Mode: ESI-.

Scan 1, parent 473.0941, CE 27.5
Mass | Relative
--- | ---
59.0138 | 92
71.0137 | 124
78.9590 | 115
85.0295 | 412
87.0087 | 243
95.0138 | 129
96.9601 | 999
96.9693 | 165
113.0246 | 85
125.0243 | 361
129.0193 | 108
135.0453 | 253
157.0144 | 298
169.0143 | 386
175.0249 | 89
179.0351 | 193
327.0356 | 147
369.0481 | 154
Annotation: Neutral losses: C6H10O4 to 327.0356. Fragments with one fitting formula: 113.0246 C5H5O3-, 95.0138 C5H3O2-, 87.0087 C3H3O3-, 85.0295 C4H5O2-, 71.0137 C3H3O2-, 59.0138 C2H3O2-. Formula: undetermined. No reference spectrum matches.

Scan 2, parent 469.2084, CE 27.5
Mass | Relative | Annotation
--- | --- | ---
59.0139 | 902 | C2H3O2-
71.0139 | 94 | C3H3O2-
85.0298 | 64 | C4H5O2-
89.0243 | 81 | C3H5O3-
113.0247 | 62 | C5H5O3-
134.0375 | 100 | C8H6O2-•
137.0973 | 486 | C9H13O-
147.0817 | 190 | C10H11O-
149.0609 | 297 | C9H9O2-
171.0813 | 61 | C12H11O-
187.1131 | 371 | C13H15O-
203.1446 | 530 | C14H19O-
229.1238 | 167 | C15H17O2-
247.1342 | 999 | C15H19O3-
271.0983 | 191 | 
271.1342 | 204 | C17H19O3-
271.1928 | 85 | C15H27O4-
289.1452 | 110 | C17H21O4-
Annotation: C23H33O10-; most likely C21H30O8 as [M+CH3COO]-. No structure assigned.
Possible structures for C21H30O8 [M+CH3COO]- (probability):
CC(C=CC1C(C)=CC(=O)CC1(C)C)=CC(=O)OC1OC(CO)C(O)C(O)C1O (in silico) 12%
none of these 88%

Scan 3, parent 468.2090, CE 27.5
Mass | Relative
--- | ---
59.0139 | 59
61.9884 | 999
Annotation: Fragments with one fitting formula: 59.0139 C2H3O2-. Formula candidates: C19H34NO12- 0.75. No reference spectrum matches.

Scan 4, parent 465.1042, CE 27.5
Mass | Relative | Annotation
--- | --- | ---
57.0345 | 136 | C3H5O-
59.0139 | 270 | C2H3O2-
65.0034 | 111 | C4HO-
89.0244 | 92 | C3H5O3-
107.0141 | 186 | 
124.0166 | 120 | C6H4O3-•
125.0245 | 999 | C6H5O3-
133.0296 | 108 | C8H5O2-
151.0039 | 522 | 
151.0405 | 101 | C8H7O3-
152.0116 | 330 | C7H4O4-•
166.0272 | 182 | C8H6O4-•
178.9989 | 306 | 
193.0146 | 128 | C9H5O5-
285.0410 | 193 | C15H9O6-
301.0363 | 228 | C15H9O7-
437.1078 | 113 | C20H21O11-
465.1042 | 498 | C21H21O12- precursor
Annotation: Tentatively O=C1c2c(O)cc(O)cc2OC(c2ccc(O)c(OC3OC(CO)C(O)C(O)C3O)c2)C1O or a related isomer (C21H22O12, [M-H]-). Likely class: Flavonoids.

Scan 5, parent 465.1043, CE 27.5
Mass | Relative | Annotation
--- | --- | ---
65.0034 | 226 | C4HO-
83.0139 | 106 | C4H3O2-
107.0140 | 301 | 
124.0166 | 140 | C6H4O3-•
125.0245 | 250 | C6H5O3-
149.0248 | 99 | C8H5O3-
151.0038 | 999 | 
151.0396 | 166 | C8H7O3-
152.0115 | 443 | C7H4O4-•
166.0271 | 414 | C8H6O4-•
167.0354 | 128 | C8H7O4-
175.0035 | 69 | 
178.9988 | 460 | 
193.0141 | 192 | C9H5O5-
215.0354 | 171 | C12H7O4-
301.0359 | 517 | C15H9O7-
313.0934 | 100 | C14H17O8-
339.0726 | 112 | C15H15O9-
Annotation: Tentatively CC1OC(OC2C(=O)c3c(O)cc(O)cc3OC2c2cc(O)c(O)c(O)c2)C(O)C(O)C1O or a related isomer (C21H22O12, [M-H]-). Likely class: Flavonoids.
Possible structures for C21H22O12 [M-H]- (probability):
CC1OC(OC2C(=O)c3c(O)cc(O)cc3OC2c2cc(O)c(O)c(O)c2)C(O)C(O)C1O 65%
CC1(O)CC(O)C(O)C(OC2C(=O)c3c(O)cc(O)cc3OC2c2cc(O)c(O)c(O)c2)O1 7%
none of these 28%

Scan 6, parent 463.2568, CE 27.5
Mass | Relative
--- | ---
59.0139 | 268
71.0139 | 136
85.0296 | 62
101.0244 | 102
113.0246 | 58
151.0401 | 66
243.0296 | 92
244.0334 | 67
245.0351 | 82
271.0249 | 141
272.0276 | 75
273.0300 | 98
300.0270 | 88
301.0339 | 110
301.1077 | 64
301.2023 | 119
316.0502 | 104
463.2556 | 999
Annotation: Fragments with one fitting formula: 113.0246 C5H5O3-, 101.0244 C4H5O3-, 85.0296 C4H5O2-, 71.0139 C3H3O2-, 59.0139 C2H3O2-. Often a marker: 113.0246 (hexuronic acid or hexose fragment); isomers are possible. Formula: undetermined. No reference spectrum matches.

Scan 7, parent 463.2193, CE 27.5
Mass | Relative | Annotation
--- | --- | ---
59.0139 | 250 | C2H3O2-
71.0140 | 78 | C3H3O2-
83.0505 | 69 | C5H7O-
85.0297 | 38 | 
88.9880 | 115 | C2HO4-
89.0244 | 55 | C3H5O3-
101.0244 | 49 | C4H5O3-
113.0248 | 34 | 
151.0038 | 32 | 
163.1125 | 48 | C11H15O-
209.1186 | 999 | C12H17O3-
227.1291 | 137 | C12H19O4-
253.0930 | 110 | C9H17O8-
255.0299 | 32 | 
271.0255 | 147 | 
300.0285 | 91 | 
301.0348 | 56 | 
316.0221 | 68 | 
Annotation: C21H35O11-; most likely C21H36O11 as [M-H]-. No structure assigned.

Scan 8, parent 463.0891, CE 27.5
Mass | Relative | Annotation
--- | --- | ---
59.0139 | 117 | C2H3O2-
107.0140 | 33 | 
151.0039 | 128 | 
164.0116 | 88 | 
199.0402 | 68 | C12H7O3-
201.0196 | 161 | 
203.0355 | 99 | C11H7O4-
227.0353 | 94 | C13H7O4-
231.0301 | 76 | C12H7O5-
243.0299 | 95 | C13H7O5-
255.0300 | 49 | 
271.0252 | 999 | 
299.0201 | 956 | 
300.0267 | 62 | 
301.0365 | 38 | 
316.0227 | 94 | 
317.0304 | 47 | C15H9O8-
463.0899 | 114 | C21H19O12- precursor
Annotation: [M-H]- of C21H20O12; probably Hyperoside, O=c1c(OC2OC(CO)C(O)C(O)C2O)c(-c2ccc(O)c(O)c2)oc2cc(O)cc(O)c12 or a near isomer.

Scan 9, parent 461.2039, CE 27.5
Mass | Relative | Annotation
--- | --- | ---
57.0346 | 271 | C3H5O-
59.0139 | 771 | C2H3O2-
71.0138 | 439 | C3H3O2-
85.0295 | 194 | C4H5O2-
89.0245 | 273 | C3H5O3-
96.9601 | 161 | 
101.0244 | 183 | C4H5O3-
113.0245 | 178 | C5H5O3-
123.0455 | 175 | C7H7O2-
151.0766 | 435 | C9H11O2-
161.0459 | 143 | C6H9O5-
161.0970 | 152 | C11H13O-
163.0768 | 312 | C10H11O2-
167.0352 | 323 | C8H7O4-
179.1080 | 273 | C11H15O2-
188.0847 | 157 | C12H12O2-•
203.1082 | 987 | C13H15O2-
221.1187 | 999 | C13H17O3-
Annotation: C21H33O11-; most likely C19H30O9 as [M+CH3COO]-. No structure assigned.

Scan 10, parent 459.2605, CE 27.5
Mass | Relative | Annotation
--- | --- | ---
59.0139 | 999 | C2H3O2-
61.9883 | 43 | 
71.0140 | 73 | C3H3O2-
81.9371 | 25 | 
84.9869 | 29 | 
113.0245 | 42 | C5H5O3-
119.0504 | 117 | C8H7O-
163.0401 | 33 | 
227.1296 | 33 | 
265.0861 | 31 | 
306.0312 | 35 | 
327.0871 | 189 | 
399.2388 | 62 | C21H35O7-
Annotation: C23H39O9-; most likely C23H40O9 as [M-H]-. No structure assigned.

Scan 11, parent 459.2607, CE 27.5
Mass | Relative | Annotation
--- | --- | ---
59.0139 | 999 | C2H3O2-
71.0138 | 61 | C3H3O2-
85.0296 | 26 | 
89.0244 | 30 | 
101.0246 | 42 | C4H5O3-
113.0246 | 28 | 
399.2399 | 40 | C21H35O7-
417.2504 | 23 | 
Annotation: C23H39O9-; most likely C23H40O9 as [M-H]-. No structure assigned.

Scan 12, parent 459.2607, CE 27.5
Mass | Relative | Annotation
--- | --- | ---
59.0139 | 999 | C2H3O2-
61.9884 | 36 | 
71.0139 | 34 | 
89.0244 | 39 | 
101.0247 | 27 | 
119.0497 | 23 | 
327.0886 | 59 | 
399.2403 | 27 | 
Annotation: C23H39O9-; most likely C23H40O9 as [M-H]-. No structure assigned.

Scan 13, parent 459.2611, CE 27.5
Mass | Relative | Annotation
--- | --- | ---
59.0139 | 999 | C2H3O2-
71.0138 | 41 | C3H3O2-
85.0296 | 23 | 
101.0244 | 36 | 
113.0247 | 22 | 
161.0456 | 23 | 
237.1487 | 26 | 
327.0875 | 37 | 
399.2384 | 67 | C21H35O7-
Annotation: C23H39O9-; most likely C23H40O9 as [M-H]-. No structure assigned.

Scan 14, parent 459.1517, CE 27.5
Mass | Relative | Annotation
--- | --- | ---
59.0139 | 526 | C2H3O2-
71.0139 | 64 | C3H3O2-
73.0295 | 311 | C3H5O2-
87.0089 | 39 | 
87.0452 | 454 | C4H7O2-
89.0608 | 789 | C4H9O2-
119.0502 | 42 | C8H7O-
121.0296 | 640 | C7H5O2-
123.0455 | 23 | 
125.0245 | 159 | C6H5O3-
137.0246 | 49 | C7H5O3-
149.0092 | 47 | C4H5O6-
161.0245 | 281 | C9H5O3-
169.0141 | 49 | C7H5O5-
189.0195 | 120 | 
219.0303 | 41 | C11H7O5-
237.0770 | 999 | C12H13O5-
327.0863 | 63 | C18H15O6-
Annotation: Best ion formula, uncertain: C20H27O12-.

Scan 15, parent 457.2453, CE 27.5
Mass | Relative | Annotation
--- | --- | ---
59.0139 | 999 | C2H3O2-
71.0139 | 43 | C3H3O2-
89.0245 | 84 | C3H5O3-
101.0244 | 29 | 
113.0247 | 24 | 
119.0352 | 35 | 
Annotation: C23H37O9-; most likely C23H38O9 as [M-H]-. No structure assigned.

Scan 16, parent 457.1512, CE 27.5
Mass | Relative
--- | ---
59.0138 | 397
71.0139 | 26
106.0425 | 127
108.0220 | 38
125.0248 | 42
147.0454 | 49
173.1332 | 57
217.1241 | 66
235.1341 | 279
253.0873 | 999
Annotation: Formula candidates: C24H25O9- 0.70; C25H21N4O5- 0.26. The first would be C24H26O9 as [M-H]-. Assuming C24H25O9-: fragments: 253.0873 C16H13O3-, 235.1341 C14H19O3-, 217.1241 C14H17O2-, 173.1332 C13H17-, 147.0454 C9H7O2-, 125.0248 C6H5O3-, 59.0138 C2H3O2-. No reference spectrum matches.

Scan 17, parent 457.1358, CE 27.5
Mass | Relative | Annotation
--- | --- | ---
59.0139 | 123 | C2H3O2-
69.0346 | 53 | C4H5O-
87.0090 | 33 | 
97.0297 | 61 | C5H5O2-
108.0220 | 32 | 
123.0089 | 101 | 
124.0167 | 329 | C6H4O3-•
125.0245 | 859 | C6H5O3-
137.0242 | 95 | C7H5O3-
149.0091 | 70 | C4H5O6-
149.9960 | 546 | 
151.0037 | 57 | 
152.0116 | 33 | 
168.0066 | 840 | C7H4O5-•
169.0145 | 78 | C7H5O5-
295.0620 | 86 | C17H11O5-
439.1250 | 39 | C20H23O11-
457.1358 | 999 | C20H25O12- precursor
Annotation: Best ion formula, uncertain: C20H25O12-.

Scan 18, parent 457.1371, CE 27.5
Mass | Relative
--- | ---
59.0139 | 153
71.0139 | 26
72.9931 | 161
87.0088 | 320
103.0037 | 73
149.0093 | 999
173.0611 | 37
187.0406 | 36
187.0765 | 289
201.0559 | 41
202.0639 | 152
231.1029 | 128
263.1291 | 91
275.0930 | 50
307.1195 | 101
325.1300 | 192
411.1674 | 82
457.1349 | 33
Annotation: Fragments with one fitting formula: 103.0037 C3H3O4-, 87.0088 C3H3O3-, 72.9931 C2HO3-, 59.0139 C2H3O2-. Formula candidates: C17H29O12S- 0.10. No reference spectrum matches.

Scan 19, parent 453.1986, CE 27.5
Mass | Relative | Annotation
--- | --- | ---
55.0188 | 41 | C3H3O-
57.0348 | 28 | 
59.0139 | 253 | C2H3O2-
61.9884 | 89 | 
71.0138 | 304 | C3H3O2-
73.0295 | 187 | C3H5O2-
83.0139 | 69 | C4H3O2-
85.0296 | 180 | C4H5O2-
89.0245 | 62 | C3H5O3-
95.0140 | 29 | 
99.0089 | 77 | C4H3O3-
101.0244 | 382 | C4H5O3-
113.0246 | 137 | C5H5O3-
125.0248 | 35 | 
159.0300 | 39 | 
161.0458 | 161 | C6H9O5-
261.1346 | 313 | C12H21O6-
393.1775 | 999 | C17H29O10-
Annotation: C19H33O12-; most likely C17H30O10 as [M+CH3COO]-. No structure assigned.

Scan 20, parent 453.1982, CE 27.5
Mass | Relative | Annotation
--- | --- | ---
59.0139 | 854 | C2H3O2-
71.0138 | 477 | C3H3O2-
72.9933 | 35 | 
73.0295 | 158 | C3H5O2-
85.0296 | 116 | C4H5O2-
89.0244 | 999 | C3H5O3-
99.0088 | 235 | C4H3O3-
101.0245 | 328 | C4H5O3-
113.0245 | 167 | C5H5O3-
119.0351 | 144 | C4H7O4-
125.0247 | 51 | C6H5O3-
131.0351 | 97 | C5H7O4-
149.0457 | 333 | C5H9O5-
179.0561 | 59 | C6H11O6-
191.0564 | 92 | C7H11O6-
251.0772 | 54 | C9H15O8-
261.1352 | 37 | 
393.1775 | 786 | C17H29O10-
Annotation: Tentatively 3-Hexenylvicianoside, CCC=CCCOC1OC(COC2OCC(O)C(O)C2O)C(O)C(O)C1O or a related isomer (C17H30O10, [M+CH3COO]-). Likely class: Fatty Acyls.

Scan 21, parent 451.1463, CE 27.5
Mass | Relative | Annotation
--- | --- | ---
59.0138 | 395 | C2H3O2-
71.0138 | 450 | C3H3O2-
73.0295 | 218 | C3H5O2-
83.0137 | 96 | C4H3O2-
85.0295 | 297 | C4H5O2-
89.0244 | 168 | C3H5O3-
99.0088 | 100 | C4H3O3-
101.0244 | 430 | C4H5O3-
109.0296 | 183 | C6H5O2-
113.0245 | 223 | C5H5O3-
123.0453 | 131 | C7H7O2-
125.0245 | 159 | C6H5O3-
161.0457 | 264 | C6H9O5-
203.0717 | 93 | C12H11O3-
245.0815 | 122 | C14H13O4-
259.0827 | 245 | C11H15O7-
289.0722 | 553 | C15H13O6-
391.1251 | 999 | C16H23O11-
Annotation: Best ion formula, uncertain: C18H27O13-.

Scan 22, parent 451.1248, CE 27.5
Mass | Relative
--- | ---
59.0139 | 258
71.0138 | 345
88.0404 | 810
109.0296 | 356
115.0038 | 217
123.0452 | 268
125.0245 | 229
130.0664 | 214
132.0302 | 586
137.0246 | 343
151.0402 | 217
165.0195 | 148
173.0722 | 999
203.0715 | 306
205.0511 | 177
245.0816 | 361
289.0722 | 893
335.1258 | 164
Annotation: Neutral losses: C6H10O5 to 289.0722. Fragments with one fitting formula: 130.0664 C9H8N-, 125.0245 C6H5O3-, 123.0452 C7H7O2-, 115.0038 C4H3O4-, 109.0296 C6H5O2-, 88.0404 C3H6NO2-, 71.0138 C3H3O2-, 59.0139 C2H3O2-. Formula: undetermined. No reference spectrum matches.

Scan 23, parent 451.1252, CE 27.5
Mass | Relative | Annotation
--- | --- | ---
59.0138 | 103 | C2H3O2-
96.9602 | 87 | 
109.0295 | 277 | C6H5O2-
116.9283 | 105 | 
123.0453 | 185 | C7H7O2-
125.0244 | 207 | C6H5O3-
137.0245 | 241 | C7H5O3-
149.0246 | 91 | C8H5O3-
151.0402 | 138 | C8H7O3-
161.0245 | 80 | C9H5O3-
165.0191 | 105 | C8H5O4-
203.0721 | 175 | C12H11O3-
205.0505 | 109 | C11H9O4-
226.0636 | 155 | C14H10O3-•
241.0873 | 128 | C15H13O3-
245.0821 | 224 | C14H13O4-
289.0722 | 999 | C15H13O6-
451.1241 | 91 | C21H23O11- precursor
Annotation: Tentatively Catechin 7-O-glucopyranoside, OCC1OC(Oc2cc(O)c3c(c2)OC(c2ccc(O)c(O)c2)C(O)C3)C(O)C(O)C1O or a related isomer (C21H24O11, [M-H]-).
Possible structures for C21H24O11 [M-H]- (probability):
Catechin 7-O-glucopyranoside, OCC1OC(Oc2cc(O)c3c(c2)OC(c2ccc(O)c(O)c2)C(O)C3)C(O)C(O)C1O 38%
Catechin-5-O-glucoside, OCC1OC(Oc2cc(O)cc3c2CC(O)C(c2ccc(O)c(O)c2)O3)C(O)C(O)C1O 14%
none of these 48%

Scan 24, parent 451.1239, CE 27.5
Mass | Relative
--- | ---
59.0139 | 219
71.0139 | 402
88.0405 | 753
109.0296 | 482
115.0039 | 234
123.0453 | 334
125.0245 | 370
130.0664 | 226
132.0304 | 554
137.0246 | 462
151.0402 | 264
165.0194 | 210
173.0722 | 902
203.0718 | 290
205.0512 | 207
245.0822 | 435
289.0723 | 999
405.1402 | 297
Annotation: Neutral losses: C6H10O5 to 289.0723. Fragments with one fitting formula: 130.0664 C9H8N-, 125.0245 C6H5O3-, 123.0453 C7H7O2-, 115.0039 C4H3O4-, 109.0296 C6H5O2-, 88.0405 C3H6NO2-, 71.0139 C3H3O2-, 59.0139 C2H3O2-. Formula candidates: C15H24N4O10P- 0.10. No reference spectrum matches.

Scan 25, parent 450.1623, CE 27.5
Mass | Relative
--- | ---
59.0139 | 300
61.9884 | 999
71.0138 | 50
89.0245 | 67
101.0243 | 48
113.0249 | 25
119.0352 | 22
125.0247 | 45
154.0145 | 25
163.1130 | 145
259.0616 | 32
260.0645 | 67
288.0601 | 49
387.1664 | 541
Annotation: Fragments with one fitting formula: 163.1130 C11H15O-, 89.0245 C3H5O3-, 59.0139 C2H3O2-. Formula: undetermined. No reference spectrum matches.

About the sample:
Study organism: Cercis glabra
Mass spectrometer: Q Exactive
Dataset: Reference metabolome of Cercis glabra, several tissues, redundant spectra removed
